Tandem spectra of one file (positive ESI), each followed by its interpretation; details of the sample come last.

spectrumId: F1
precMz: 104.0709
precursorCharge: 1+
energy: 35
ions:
- [58.066, 100, "C3H8N+"]
- [58.999, 29]
- [60.081, 61, "C3H10N+"]
- [62.930, 49]
- [86.061, 100, "C4H8NO+"]
- [104.071, 92, "C4H10NO2+ (precursor)"]
Result: Tentative composition C4H10NO2+. Estimated probability 0.86. Retention 1.6 min.
Chance of each structure for C4H9NO2 [M+H]+: 1-amino-1-hydroxybutan-2-one, CCC(=O)C(N)O 0.22; 3-amino-1-hydroxybutan-2-one, CC(N)C(=O)CO 0.03; other 0.75

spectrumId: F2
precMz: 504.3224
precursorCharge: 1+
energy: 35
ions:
- [57.068, 1]
- [57.071, 7, "C4H9+"]
- [128.954, 2]
- [263.046, 15, "C13H12O4P+"]
- [319.109, 55, "C17H20O4P+"]
- [360.135, 7]
- [375.172, 100, "C21H28O4P+"]
- [416.199, 13]
- [431.234, 6, "C25H36O4P+"]
- [435.228, 1]
Result: [M+NH4]+ of C29H43O4P; best candidate, uncertain: CC(C)(C)c1cc2c(c(C(C)(C)C)c1)OP(=O)(O)Oc1c(cc(C(C)(C)C)cc1C(C)(C)C)C2. Estimated probability 0.60. Retention 1.6 min.
Chance of each structure for C29H43O4P [M+NH4]+: CC(C)(C)c1cc2c(c(C(C)(C)C)c1)OP(=O)(O)Oc1c(cc(C(C)(C)C)cc1C(C)(C)C)C2 0.60; other 0.40

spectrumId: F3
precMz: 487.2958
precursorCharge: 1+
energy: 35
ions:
- [57.071, 20, "C4H9+"]
- [99.035, 2]
- [128.954, 7]
- [134.105, 2]
- [263.046, 52, "C13H12O4P+"]
- [304.073, 5]
- [319.109, 100, "C17H20O4P+"]
- [360.136, 13]
- [375.171, 65, "C21H28O4P+"]
- [416.198, 7]
- [456.219, 2]
Result: [M+H]+ of C29H43O4P; best candidate, uncertain: CC(C)(C)c1cc2c(c(C(C)(C)C)c1)OP(=O)(O)Oc1c(cc(C(C)(C)C)cc1C(C)(C)C)C2. Likely class: Organic phosphoric acids and derivatives. Estimated probability 0.52. Retention 1.6 min.
Chance of each structure for C29H43O4P [M+H]+: CC(C)(C)c1cc2c(c(C(C)(C)C)c1)OP(=O)(O)Oc1c(cc(C(C)(C)C)cc1C(C)(C)C)C2 0.52; CC(C)(C)c1ccc2c(C(C)(C)C)c1Cc1c(C(C)(C)C)ccc(c1C(C)(C)C)OP(=O)(O)O2 0.04; COP1(=O)Oc2c(cc(C(C)(C)C)cc2C(C)(C)C)-c2cc(C(C)(C)C)cc(C(C)(C)C)c2O1 0.04; CC(C)(C)c1cc2c(c(C(C)(C)C)c1)Cc1c(cc(C(C)(C)C)cc1C(C)(C)C)OP(=O)(O)O2 0.04; other 0.36

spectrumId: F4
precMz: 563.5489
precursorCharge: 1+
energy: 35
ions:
- [57.071, 16, "C4H9+"]
- [67.055, 14, "C5H7+"]
- [69.070, 70, "C5H9+"]
- [71.086, 35, "C5H11+"]
- [81.070, 46, "C6H9+"]
- [83.086, 97, "C6H11+"]
- [85.102, 20, "C6H13+"]
- [86.060, 16, "C4H8NO+"]
- [95.086, 51, "C7H11+"]
- [97.065, 25, "C6H9O+"]
- [97.101, 100, "C7H13+"]
- [100.076, 35, "C5H10NO+"]
- [107.086, 23, "C8H11+"]
- [109.101, 33, "C8H13+"]
- [111.081, 29, "C7H11O+"]
- [111.117, 48, "C8H15+"]
- [114.091, 42, "C6H12NO+"]
- [121.101, 39, "C9H13+"]
- [123.117, 16, "C9H15+"]
- [125.096, 19, "C8H13O+"]
- [128.107, 24, "C7H14NO+"]
- [135.117, 45, "C10H15+"]
- [139.112, 15, "C9H15O+"]
- [149.132, 34, "C11H17+"]
- [163.148, 20, "C12H19+"]
- [247.242, 35, "C18H31+"]
- [265.252, 19, "C18H33O+"]
- [282.279, 30, "C18H36NO+"]
Result: The ion is C36H71N2O2+. A better scan would help confirm this. Estimated probability 0.98. Retention 1.7 min.

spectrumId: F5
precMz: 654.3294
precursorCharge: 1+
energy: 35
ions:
- [57.070, 12, "C4H9+"]
- [83.050, 10, "C5H7O+"]
- [147.117, 18, "C11H15+"]
- [149.107, 4]
- [239.046, 13, "C11H12O4P+"]
- [337.023, 67, "C11H15O8P2+"]
- [378.049, 10, "C13H18NO8P2+"]
- [393.086, 54, "C15H23O8P2+"]
- [469.118, 31, "C21H27O8P2+"]
- [525.180, 89, "C25H35O8P2+"]
- [581.242, 100, "C29H43O8P2+"]
- [637.300, 6]
Result: [M+NH4]+ of C33H50O8P2; best candidate, uncertain: CC(C)(C)c1ccc(OP2(=O)OCC3(CO2)COP(=O)(Oc2ccc(C(C)(C)C)cc2C(C)(C)C)OC3)c(C(C)(C)C)c1. Estimated probability 0.64. Retention 1.7 min.
Chance of each structure for C33H50O8P2 [M+NH4]+: CC(C)(C)c1ccc(OP2(=O)OCC3(CO2)COP(=O)(Oc2ccc(C(C)(C)C)cc2C(C)(C)C)OC3)c(C(C)(C)C)c1 0.64; other 0.36

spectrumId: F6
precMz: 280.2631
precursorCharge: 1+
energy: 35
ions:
- [67.055, 34, "C5H7+"]
- [69.071, 61, "C5H9+"]
- [71.086, 13, "C5H11+"]
- [81.070, 80, "C6H9+"]
- [83.086, 62, "C6H11+"]
- [93.070, 15, "C7H9+"]
- [95.086, 100, "C7H11+"]
- [97.065, 12, "C6H9O+"]
- [97.101, 43, "C7H13+"]
- [100.076, 18, "C5H10NO+"]
- [107.086, 23, "C8H11+"]
- [109.101, 70, "C8H13+"]
- [111.117, 14, "C8H15+"]
- [114.091, 17, "C6H12NO+"]
- [119.086, 22, "C9H11+"]
- [121.102, 22, "C9H13+"]
- [123.117, 35, "C9H15+"]
- [133.101, 28, "C10H13+"]
- [135.116, 19, "C10H15+"]
- [137.133, 15, "C10H17+"]
- [147.117, 20, "C11H15+"]
- [149.133, 17, "C11H17+"]
- [161.132, 23]
- [163.148, 12, "C12H19+"]
- [175.148, 17]
- [245.226, 45, "C18H29+"]
- [263.237, 32, "C18H31O+"]
- [280.263, 15, "C18H34NO+ (precursor)"]
Result: Tentatively the lipid FA 18:2 amide (C18H33NO, [M+H]+). Estimated probability 0.66. Retention 1.9 min.

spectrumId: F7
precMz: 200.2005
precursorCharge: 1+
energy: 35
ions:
- [57.070, 4, "C4H9+"]
- [67.055, 2, "C5H7+"]
- [69.070, 2, "C5H9+"]
- [71.050, 1, "C4H7O+"]
- [71.086, 4, "C5H11+"]
- [74.060, 4, "C3H8NO+"]
- [81.070, 4, "C6H9+"]
- [83.086, 2, "C6H11+"]
- [85.065, 1, "C5H9O+"]
- [85.101, 1, "C6H13+"]
- [88.076, 20, "C4H10NO+"]
- [89.859, 1]
- [95.086, 5, "C7H11+"]
- [97.102, 1, "C7H13+"]
- [102.092, 12, "C5H12NO+"]
- [109.101, 1, "C8H13+"]
- [110.105, 1]
- [116.107, 4, "C6H14NO+"]
- [130.122, 2, "C7H16NO+"]
- [137.132, 1, "C10H17+"]
- [147.117, 1]
- [174.120, 1]
- [200.201, 100, "C12H26NO+ (precursor)"]
Result: [M+H]+ of C12H25NO; probably Dodecanamide, CCCCCCCCCCCC(N)=O or a near isomer. Estimated probability 0.75. Retention 1.9 min.
Chance of each structure for C12H25NO [M+H]+: Dodecanamide, CCCCCCCCCCCC(N)=O 0.75; other 0.25

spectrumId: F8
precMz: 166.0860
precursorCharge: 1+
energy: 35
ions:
- [55.055, 4, "C4H7+"]
- [56.050, 4, "C3H6N+"]
- [67.055, 4, "C5H7+"]
- [70.066, 6, "C4H8N+"]
- [79.055, 15, "C6H7+"]
- [81.070, 15, "C6H9+"]
- [82.066, 22, "C5H8N+"]
- [83.073, 4]
- [93.070, 53, "C7H9+"]
- [93.122, 3]
- [95.086, 11, "C7H11+"]
- [96.081, 22, "C6H10N+"]
- [99.081, 3]
- [107.086, 10, "C8H11+"]
- [110.097, 6, "C7H12N+"]
- [120.081, 20, "C8H10N+"]
- [121.101, 14]
- [124.087, 100]
- [125.071, 6]
- [127.971, 4]
- [131.085, 5]
- [138.128, 41]
- [149.097, 7]
- [166.086, 24, "C9H12NO2+ (precursor)"]
Result: Likely formula C9H11NO2 ([M+H]+, ion C9H12NO2+). Estimated probability 0.81. The spectrum may be mixed. Retention 2.1 min.
Chance of each structure for C9H11NO2 [M+H]+: Phenylalanine, NC(Cc1ccccc1)C(=O)O 0.10; 4-methyl-3a,4,7,7a-tetrahydroisoindole-1,3-dione, CC1C=CCC2C(=O)NC(=O)C12 0.05; other 0.85

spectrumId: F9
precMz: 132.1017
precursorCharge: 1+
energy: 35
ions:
- [54.902, 11]
- [71.959, 11]
- [79.916, 10]
- [86.006, 25]
- [86.061, 14, "C4H8NO+"]
- [86.097, 100, "C5H12N+"]
- [91.054, 14]
- [95.087, 11]
- [129.146, 11]
Result: Likely formula C6H13NO2 ([M+H]+, ion C6H14NO2+). A better scan would help confirm this. Estimated probability 0.78. The spectrum may be mixed. Retention 2.1 min.
Chance of each structure for C6H13NO2 [M+H]+: Leucine, CC(C)CC(N)C(=O)O 0.25; Isoleucine, CCC(C)C(N)C(=O)O 0.03; other 0.72

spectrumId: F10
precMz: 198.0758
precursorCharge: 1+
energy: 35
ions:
- [65.981, 26]
- [67.055, 31, "C5H7+"]
- [83.086, 50, "C6H11+"]
- [95.061, 60]
- [120.045, 33, "C7H6NO+"]
- [138.055, 96, "C7H8NO2+"]
- [149.950, 25]
- [152.071, 100, "C8H10NO2+"]
- [166.049, 35, "C8H8NO3+"]
- [180.066, 86, "C9H10NO3+"]
- [198.076, 25, "C9H12NO4+ (precursor)"]
Result: Likely formula C9H11NO4 ([M+H]+, ion C9H12NO4+). Estimated probability 0.72. The spectrum may be mixed. Retention 2.1 min.

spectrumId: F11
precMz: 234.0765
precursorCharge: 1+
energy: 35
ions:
- [58.907, 1]
- [112.073, 18, "C4H11NNaO+"]
- [128.953, 2]
- [144.993, 100, "C3H6NaO3S+"]
- [163.003, 3]
- [186.019, 22]
- [234.077, 36, "C7H17NNaO4S+ (precursor)"]
Result: [M+Na]+ of C7H17NO4S; best candidate, uncertain: C[N+](C)(CCO)CCCS(=O)(=O)[O-]. Estimated probability 0.53. Retention 2.2 min.
Chance of each structure for C7H17NO4S [M+Na]+: C[N+](C)(CCO)CCCS(=O)(=O)[O-] 0.53; other 0.47

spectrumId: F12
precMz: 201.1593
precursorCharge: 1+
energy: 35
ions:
- [67.055, 1]
- [69.070, 4, "C5H9+"]
- [81.070, 9, "C6H9+"]
- [83.050, 4]
- [85.029, 2]
- [86.061, 2]
- [93.070, 6, "C7H9+"]
- [94.095, 2]
- [95.086, 4]
- [97.065, 4]
- [97.101, 10, "C7H13+"]
- [100.076, 5, "C5H10NO+"]
- [107.086, 5, "C8H11+"]
- [111.117, 5, "C8H15+"]
- [121.101, 40, "C9H13+"]
- [130.994, 2]
- [131.085, 3]
- [138.128, 16, "C9H16N+"]
- [139.112, 30, "C9H15O+"]
- [149.096, 11]
- [156.138, 20, "C9H18NO+"]
- [159.091, 2]
- [166.122, 5, "C10H16NO+"]
- [167.107, 5]
- [184.133, 100, "C10H18NO2+"]
- [185.118, 4]
- [201.159, 3, "C10H21N2O2+ (precursor)"]
Result: [M+H]+ of C10H20N2O2; best candidate, uncertain: decanediamide, NC(=O)CCCCCCCCC(N)=O. Likely class: Fatty Acyls. Estimated probability 0.63. Retention 2.2 min.
Chance of each structure for C10H20N2O2 [M+H]+: decanediamide, NC(=O)CCCCCCCCC(N)=O 0.63; 2-methylnonanediamide, CC(CCCCCCC(N)=O)C(N)=O 0.03; other 0.34

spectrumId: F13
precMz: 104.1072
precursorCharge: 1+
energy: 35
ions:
- [57.034, 1, "C3H5O+"]
- [58.066, 4, "C3H8N+"]
- [60.081, 11, "C3H10N+"]
- [61.011, 2]
- [62.930, 2]
- [86.061, 3]
- [104.107, 100, "C5H14NO+ (precursor)"]
Result: Tentatively Choline, C[N+](C)(C)CCO or a related isomer (C5H14NO, [M]+). Likely class: Organonitrogen compounds. Estimated probability 0.57. The spectrum may be mixed. Retention 2.3 min.
Chance of each structure for C5H14NO [M]+: Choline, C[N+](C)(C)CCO 0.37; other 0.63

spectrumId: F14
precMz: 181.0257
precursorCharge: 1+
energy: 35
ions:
- [55.055, 2, "C4H7+"]
- [59.011, 1]
- [65.039, 1, "C5H5+"]
- [71.050, 5, "C4H7O+"]
- [83.050, 23, "C5H7O+"]
- [98.985, 8, "H4O4P+"]
- [140.011, 2]
- [151.015, 6, "C4H8O4P+"]
- [154.160, 1]
- [181.026, 100, "C5H10O5P+ (precursor)"]
Result: Likely formula C5H9O5P ([M+H]+, ion C5H10O5P+). Estimated probability 0.70. Retention 2.3 min.
Chance of each structure for C5H9O5P [M+H]+: O=P12OCC(CO)(CO1)CO2 0.31; O=P1(O)OCC2(COC2)CO1 (in silico) 0.06; other 0.63

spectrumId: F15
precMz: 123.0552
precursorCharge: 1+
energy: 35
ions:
- [80.050, 12, "C5H6N+"]
- [81.070, 4]
- [95.086, 3]
- [96.045, 4, "C5H6NO+"]
- [123.055, 100, "C6H7N2O+ (precursor)"]
Result: Tentatively Nicotinamide, NC(=O)c1cccnc1 or a related isomer (C6H6N2O, [M+H]+). Estimated probability 0.64. Retention 2.4 min.
Chance of each structure for C6H6N2O [M+H]+: Nicotinamide, NC(=O)c1cccnc1 0.34; Isonicotinamide, NC(=O)c1ccncc1 0.18; other 0.48

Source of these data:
Source: Mus musculus
Acquired on: Thermo Q Exactive Orbitrap
Run details: material: placenta; genotype: wild type; method: HILIC, polarity switching, 13C-glucose tracing; chromatography: HILIC; SeQuant ZIC-HILIC (150 x 2.1mm,5um)
Study: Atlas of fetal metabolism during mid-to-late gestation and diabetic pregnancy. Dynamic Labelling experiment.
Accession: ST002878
